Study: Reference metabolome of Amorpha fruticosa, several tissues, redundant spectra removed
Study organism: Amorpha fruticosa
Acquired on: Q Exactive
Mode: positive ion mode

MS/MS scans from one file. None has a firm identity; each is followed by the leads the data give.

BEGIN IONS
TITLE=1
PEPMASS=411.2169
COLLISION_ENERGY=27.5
253.0863 100 C16H13O3+
91.0549 86 C7H7+
393.2061 50 C25H29O4+
393.1327 47
175.0392 13 C10H7O3+
319.0980 12
203.0708 10 C12H11O3+
179.0702 9 C10H11O3+
375.1955 9 C25H27O3+
151.0758 9 C9H11O2+
191.0700 8 C11H11O3+
271.0928 7
333.1144 7
351.1240 7
270.0857 7
225.0912 6 C15H13O2+
166.0216 6
235.0748 6 C16H11O2+
END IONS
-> Likely formula C25H30O5 ([M+H]+, ion C25H31O5+). Class: Stilbenes.

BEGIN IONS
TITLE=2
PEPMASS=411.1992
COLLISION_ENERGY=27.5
411.1989 100 precursor
231.1358 3 C13H20NaO2+
175.0731 3 C9H12NaO2+
203.0524 2 C6H12NaO6+
69.9258 2
393.1906 2
95.0498 2 C6H7O+
249.1480 1 C15H21O3+
105.0703 1 C8H9+
192.0785 1 C11H12O3+•
367.1735 1 C17H28NaO7+
93.0704 1 C7H9+
67.0550 1 C5H7+
79.0550 1 C6H7+
95.0860 1 C7H11+
133.1014 1 C10H13+
81.0703 1 C6H9+
91.0548 1 C7H7+
END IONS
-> Tentative composition C19H32NaO8+.

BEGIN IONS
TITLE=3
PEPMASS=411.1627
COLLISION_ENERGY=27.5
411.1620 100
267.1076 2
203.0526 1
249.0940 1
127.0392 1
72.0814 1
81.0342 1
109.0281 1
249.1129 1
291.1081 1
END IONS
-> Fragments with one fitting formula: 127.0392 C6H7O3+, 109.0281 C6H5O2+. No formula scored well. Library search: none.

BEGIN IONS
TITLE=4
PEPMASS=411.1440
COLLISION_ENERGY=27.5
193.0498 100 C10H9O4+
211.0602 39 C10H11O5+
411.1441 35 precursor
365.1388 31 C22H21O5+
165.0550 15 C9H9O3+
229.0861 8 C14H13O3+
167.0707 7 C9H11O3+
183.0654 6 C9H11O4+
191.0708 5 C11H11O3+
257.0812 5 C15H13O4+
393.1325 5
335.0901 5
122.0366 4
123.0447 4
150.0309 3
195.0664 3
139.0753 3
155.0703 3
END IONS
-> Tentatively Tephrosin, COc1cc2c(cc1OC)C1(O)C(=O)c3ccc4c(c3OC1CO2)C=CC(C)(C)O4 (C23H22O7, [M+H]+). Class: Isoflavonoids.
Possible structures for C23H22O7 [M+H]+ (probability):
Tephrosin, COc1cc2c(cc1OC)C1(O)C(=O)c3ccc4c(c3OC1CO2)C=CC(C)(C)O4: 0.53
[IIN-based: Match], C=C(C)C1Cc2c(ccc3c2OC2COc4cc(OC)c(OC)cc4C2(O)C3=O)O1: 0.19
COc1cc2c(cc1OC)C1(O)C(=O)c3ccc4c(c3OC1CO2)C(C)(C)C=CO4: 0.10
Sarcolobine, COc1cc2c(cc1OC)C1(O)C(=O)c3ccc4c(c3OC1CO2)C1C(O4)C1(C)C: 0.09
other: 0.09

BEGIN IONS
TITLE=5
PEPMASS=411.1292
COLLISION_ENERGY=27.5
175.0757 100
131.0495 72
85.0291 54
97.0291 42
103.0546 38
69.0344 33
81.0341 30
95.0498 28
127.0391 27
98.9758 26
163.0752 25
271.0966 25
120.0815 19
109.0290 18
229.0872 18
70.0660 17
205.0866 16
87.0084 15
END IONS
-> Fragments with one fitting formula: 127.0391 C6H7O3+, 109.0290 C6H5O2+, 103.0546 C8H7+. No formula scored well. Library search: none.

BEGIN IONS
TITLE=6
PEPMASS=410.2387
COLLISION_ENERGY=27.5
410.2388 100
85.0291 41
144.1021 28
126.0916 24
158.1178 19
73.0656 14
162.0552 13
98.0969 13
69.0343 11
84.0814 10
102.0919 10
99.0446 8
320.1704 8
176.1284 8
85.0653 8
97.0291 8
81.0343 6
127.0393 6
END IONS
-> Fragments with one fitting formula: 158.1178 C8H16NO2+, 144.1021 C7H14NO2+, 127.0393 C6H7O3+, 126.0916 C7H12NO+, 102.0919 C5H12NO+, 99.0446 C5H7O2+, 98.0969 C6H12N+, 85.0653 C5H9O+. No formula scored well. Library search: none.

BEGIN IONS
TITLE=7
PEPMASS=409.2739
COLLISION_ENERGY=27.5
105.0704 100 C8H9+
119.0859 70 C9H11+
165.0185 65
95.0498 55 C6H7O+
91.0549 54 C7H7+
93.0705 52 C7H9+
221.1534 50 C14H21O2+
81.0706 45 C6H9+
269.0810 41
147.1170 39 C11H15+
145.1013 37 C11H13+
409.2771 36 precursor
165.0914 29 C10H13O2+
107.0859 29 C8H11+
95.0862 27 C7H11+
157.1015 26 C12H13+
109.1015 25 C8H13+
131.0856 23 C10H11+
END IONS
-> Likely formula C27H36O3 ([M+H]+, ion C27H37O3+).
Possible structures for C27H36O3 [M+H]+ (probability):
Apo-10'-violaxanthal, CC(C=CC=O)=CC=CC=C(C)C=CC=C(C)C=CC12OC1(C)CC(O)CC2(C)C: 0.22
CC(C=CC=O)=CC=CC=C(C)C=CC=C(C)C1C=C2C(C)(C)CC(O)CC2(C)O1 (in silico): 0.05
CC(=O)CCCC(C)(C)C(=O)C=CC(C)=CC=CC(C)=CC=CC=C(C)C=CC=O: 0.03
other: 0.70

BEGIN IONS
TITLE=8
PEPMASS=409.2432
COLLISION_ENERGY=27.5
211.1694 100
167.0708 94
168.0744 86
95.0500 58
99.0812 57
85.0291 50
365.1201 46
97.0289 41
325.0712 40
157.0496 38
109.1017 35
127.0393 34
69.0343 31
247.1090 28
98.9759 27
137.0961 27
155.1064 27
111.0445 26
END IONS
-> Fragments with one fitting formula: 167.0708 C9H11O3+, 157.0496 C7H9O4+, 155.1064 C9H15O2+, 137.0961 C9H13O+, 127.0393 C6H7O3+, 111.0445 C6H7O2+, 109.1017 C8H13+, 97.0289 C5H5O2+. No formula scored well. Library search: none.

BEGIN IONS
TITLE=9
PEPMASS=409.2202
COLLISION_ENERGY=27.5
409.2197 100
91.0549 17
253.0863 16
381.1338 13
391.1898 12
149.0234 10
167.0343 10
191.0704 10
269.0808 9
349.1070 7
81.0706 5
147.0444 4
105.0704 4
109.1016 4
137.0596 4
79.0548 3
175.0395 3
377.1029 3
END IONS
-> Fragments with one fitting formula: 109.1016 C8H13+, 105.0704 C8H9+. No formula scored well. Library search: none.

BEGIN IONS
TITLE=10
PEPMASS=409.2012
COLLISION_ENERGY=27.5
165.0185 100 C8H5O4+
409.2005 52 precursor
269.0811 32 C16H13O4+
183.0290 30 C8H7O5+
363.0863 25
319.0600 12
391.1900 11 C25H27O4+
362.0787 11
69.0708 9 C5H9+
203.0339 8 C11H7O4+
377.1027 7
287.1279 6 C17H19O4+
141.0183 6 C6H5O4+
323.1274 6 C20H19O4+
349.1082 6
91.0549 6 C7H7+
307.0967 6 C19H15O4+
131.0494 6 C9H7O+
END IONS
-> Likely formula C25H28O5 ([M+H]+, ion C25H29O5+). Class: Flavonoids.
Possible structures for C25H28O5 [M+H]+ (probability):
Sophoraflavanone a, CC(C)=CCCC(C)=CCc1c(O)cc(O)c2c1OC(c1ccc(O)cc1)CC2=O: 0.08
CC(C)=CCCC(C)=CCc1c(O)cc2c(c1O)OC(c1ccc(O)cc1)CC2=O: 0.07
other: 0.85

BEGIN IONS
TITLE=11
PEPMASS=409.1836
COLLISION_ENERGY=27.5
409.1834 100 precursor
203.0527 13 C6H12NaO6+
247.1306 7 C13H20NaO3+
323.0802 5
229.1205 3 C13H18NaO2+
341.0911 3
98.9758 3
151.0758 3 C9H11O2+
145.1221 2 C8H17O2+
365.1211 2 C16H22NaO8+
219.0181 1
85.0291 1 C4H5O2+
109.0653 1 C7H9O+
110.9758 1
162.0654 1
56.9657 1
95.0858 1 C7H11+
105.0703 1 C8H9+
END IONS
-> Likely formula C19H30O8 ([M+Na]+, ion C19H30NaO8+).
Possible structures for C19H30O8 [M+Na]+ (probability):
Citroside A, CC(=O)C=C=C1C(C)(C)CC(O)CC1(C)OC1OC(CO)C(O)C(O)C1O: 0.15
CC(=O)C=CC12OC1(C)CC(OC1OC(CO)C(O)C(O)C1O)CC2(C)C: 0.14
Sonchuionoside C, CC(=O)C=CC1=C(C)C(O)C(OC2OC(CO)C(O)C(O)C2O)CC1(C)C: 0.05
other: 0.66

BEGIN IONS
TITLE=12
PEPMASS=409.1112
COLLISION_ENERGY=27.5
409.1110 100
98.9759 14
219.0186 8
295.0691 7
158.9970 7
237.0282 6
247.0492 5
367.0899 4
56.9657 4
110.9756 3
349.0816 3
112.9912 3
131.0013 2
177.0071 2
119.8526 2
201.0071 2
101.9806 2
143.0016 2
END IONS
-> Likely calcium adduct ion: CaC11H26N2O10Na+.

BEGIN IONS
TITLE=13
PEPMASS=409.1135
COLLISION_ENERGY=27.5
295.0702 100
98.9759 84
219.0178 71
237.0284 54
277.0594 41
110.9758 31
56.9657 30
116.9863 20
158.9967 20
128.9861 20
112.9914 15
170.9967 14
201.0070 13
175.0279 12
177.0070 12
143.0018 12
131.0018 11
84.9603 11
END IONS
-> Likely calcium adduct ion: CaC11H26N2O10Na+.

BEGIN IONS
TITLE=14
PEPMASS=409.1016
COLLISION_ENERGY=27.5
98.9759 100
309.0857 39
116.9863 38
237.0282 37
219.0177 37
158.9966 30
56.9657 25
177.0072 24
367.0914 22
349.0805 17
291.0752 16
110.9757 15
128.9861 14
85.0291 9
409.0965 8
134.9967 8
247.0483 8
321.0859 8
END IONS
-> Likely calcium adduct ion: CaC14H25O11+.

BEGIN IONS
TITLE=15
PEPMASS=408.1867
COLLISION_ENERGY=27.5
167.0705 100 C9H11O3+
156.0656 51 C7H10NO3+
127.0392 36 C6H7O3+
110.0605 35
160.0759 32 C10H10NO+
142.0653 16
85.0291 15 C4H5O2+
211.0967 15 C11H15O4+
300.1079 14
174.0765 13 C7H12NO4+
138.0552 13
69.0344 10 C4H5O+
81.0342 10 C5H5O+
82.0658 9
109.0288 9 C6H5O2+
102.0555 8
145.0495 8 C6H9O4+
229.1078 8 C11H17O5+
END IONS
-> Tentative composition C17H30NO10+.

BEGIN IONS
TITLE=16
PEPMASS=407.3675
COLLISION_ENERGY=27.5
165.0185 100
269.0811 90
81.0707 79 C6H9+
407.3684 79 precursor
109.1016 66 C8H13+
131.0859 65 C10H11+
91.0549 65 C7H7+
95.0862 63 C7H11+
119.0859 60 C9H11+
145.1013 60 C11H13+
105.0704 56 C8H9+
201.1640 48 C15H21+
123.1170 43 C9H15+
207.0654 40
183.0292 40
69.0707 39 C5H9+
107.0860 38 C8H11+
251.0707 35
END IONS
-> Tentative composition C30H47+. The call may need more than this one scan.

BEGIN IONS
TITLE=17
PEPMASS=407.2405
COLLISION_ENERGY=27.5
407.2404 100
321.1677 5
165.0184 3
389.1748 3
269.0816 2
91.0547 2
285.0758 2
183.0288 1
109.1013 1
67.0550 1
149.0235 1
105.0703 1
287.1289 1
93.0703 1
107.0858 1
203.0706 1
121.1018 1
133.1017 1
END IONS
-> Fragments with one fitting formula: 133.1017 C10H13+, 109.1013 C8H13+, 107.0858 C8H11+, 105.0703 C8H9+, 93.0703 C7H9+, 91.0547 C7H7+. No formula scored well. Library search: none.

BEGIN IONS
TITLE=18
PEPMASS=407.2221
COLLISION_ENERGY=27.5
181.0497 100 C9H9O4+
163.0392 73 C9H7O3+
283.0968 66 C17H15O4+
133.0286 49 C8H5O2+
105.0340 32 C7H5O+
113.0003 19
169.0264 18
91.0549 16 C7H7+
407.2228 16 precursor
267.1018 15 C17H15O3+
251.0695 8
177.0543 5 C10H9O3+
389.1721 5
81.0706 5 C6H9+
109.1018 4 C8H13+
105.0705 4 C8H9+
67.0552 4
69.0708 4
END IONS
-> Tentatively COc1ccc(C(=O)C=Cc2ccc(O)cc2)c(O)c1CC=C(C)CCC=C(C)C or a related isomer (C26H30O4, [M+H]+).
Possible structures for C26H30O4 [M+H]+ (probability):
COc1ccc(C(=O)C=Cc2ccc(O)cc2)c(O)c1CC=C(C)CCC=C(C)C: 0.21
COc1c(C(=O)C=Cc2ccc(O)cc2)ccc(O)c1CC=C(C)CCC=C(C)C (in silico): 0.04
other: 0.75

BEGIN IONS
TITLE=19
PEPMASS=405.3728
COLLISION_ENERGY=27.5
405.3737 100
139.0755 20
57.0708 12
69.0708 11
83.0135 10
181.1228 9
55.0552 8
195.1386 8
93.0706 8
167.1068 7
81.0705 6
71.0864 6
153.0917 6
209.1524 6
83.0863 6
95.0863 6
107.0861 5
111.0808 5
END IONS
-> Fragments with one fitting formula: 167.1068 C10H15O2+, 153.0917 C9H13O2+, 139.0755 C8H11O2+, 111.0808 C7H11O+, 107.0861 C8H11+. No formula scored well. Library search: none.

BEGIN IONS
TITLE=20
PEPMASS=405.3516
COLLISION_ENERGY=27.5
405.3516 100 precursor
119.0858 96 C9H11+
105.0703 71 C8H9+
95.0861 58 C7H11+
81.0706 58 C6H9+
109.1016 45 C8H13+
107.0859 36 C8H11+
93.0704 36 C7H9+
203.1794 34 C15H23+
159.1168 32 C12H15+
145.1013 32 C11H13+
121.1014 29 C9H13+
91.0549 28 C7H7+
69.0707 28 C5H9+
133.1013 27 C10H13+
147.1169 26 C11H15+
201.1638 22 C15H21+
371.0440 22
END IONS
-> Tentative composition C30H45+.

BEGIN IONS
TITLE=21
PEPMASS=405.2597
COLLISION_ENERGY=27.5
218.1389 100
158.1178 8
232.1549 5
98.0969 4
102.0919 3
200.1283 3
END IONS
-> Tentative formulas, best first: C19H37N2O7+ (score 0.87, explains 90%). If C19H37N2O7+: fragments: 232.1549 C11H22NO4+, 218.1389 C10H20NO4+, 158.1178 C8H16NO2+, 98.0969 C6H12N+. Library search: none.

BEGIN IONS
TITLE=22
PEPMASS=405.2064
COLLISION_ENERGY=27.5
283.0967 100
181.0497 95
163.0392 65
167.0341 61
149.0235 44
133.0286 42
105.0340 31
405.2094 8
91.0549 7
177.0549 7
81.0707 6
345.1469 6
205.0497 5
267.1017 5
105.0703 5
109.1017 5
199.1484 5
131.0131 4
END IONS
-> Tentative formulas, best first: C26H29O4+ (score 0.88, explains 89%). If right, neutral C26H28O4, [M+H]+. If C26H29O4+: peaks explained: 283.0967 C17H15O4+, 267.1017 C17H15O3+, 205.0497 C11H9O4+, 199.1484 C15H19+, 181.0497 C9H9O4+, 177.0549 C10H9O3+, 167.0341 C8H7O4+, 163.0392 C9H7O3+, 149.0235 C8H5O3+, 133.0286 C8H5O2+, 109.1017 C8H13+, 105.0703 C8H9+, 105.0340 C7H5O+, 91.0549 C7H7+, 81.0707 C6H9+. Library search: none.

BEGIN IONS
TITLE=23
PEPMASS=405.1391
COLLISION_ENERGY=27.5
169.0498 100 C8H9O4+
85.0291 61 C4H5O2+
141.0548 47 C7H9O3+
157.0498 42 C7H9O4+
405.1347 34
361.1475 23
97.0290 20 C5H5O2+
127.0394 20 C6H7O3+
109.0288 19 C6H5O2+
145.0498 19 C6H9O4+
69.0344 18 C4H5O+
81.0343 11 C5H5O+
57.0344 10 C3H5O+
126.0318 10 C6H6O3+•
319.1372 8
61.0292 6 C2H5O2+
98.9759 6
111.0079 5 C5H3O3+
END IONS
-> Likely formula C17H24O11 ([M+H]+, ion C17H25O11+).

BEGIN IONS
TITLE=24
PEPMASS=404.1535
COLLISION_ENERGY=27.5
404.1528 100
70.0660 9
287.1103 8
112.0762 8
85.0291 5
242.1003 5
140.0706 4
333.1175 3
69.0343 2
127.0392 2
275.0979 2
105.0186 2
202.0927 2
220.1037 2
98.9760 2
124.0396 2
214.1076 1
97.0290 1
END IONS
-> Mass differences fit C6H10O5 to 242.1003. Fragments with one fitting formula: 140.0706 C7H10NO2+, 127.0392 C6H7O3+, 124.0396 C6H6NO2+, 112.0762 C6H10NO+, 105.0186 C3H5O4+. No formula scored well. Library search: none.

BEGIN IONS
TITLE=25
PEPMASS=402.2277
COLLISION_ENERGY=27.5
339.1594 100 C21H23O4+
267.1018 88
91.0549 31 C7H7+
285.1121 14 C17H17O4+
321.1479 9
69.9344 7
189.0552 5 C11H9O3+
105.0703 5 C8H9+
237.0913 4
181.1010 4
279.1027 4
340.1625 3
166.0780 3
295.1340 3
209.0958 3
194.0732 3
67.0552 2
81.0707 2
END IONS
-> Tentative composition C23H32NO5+.
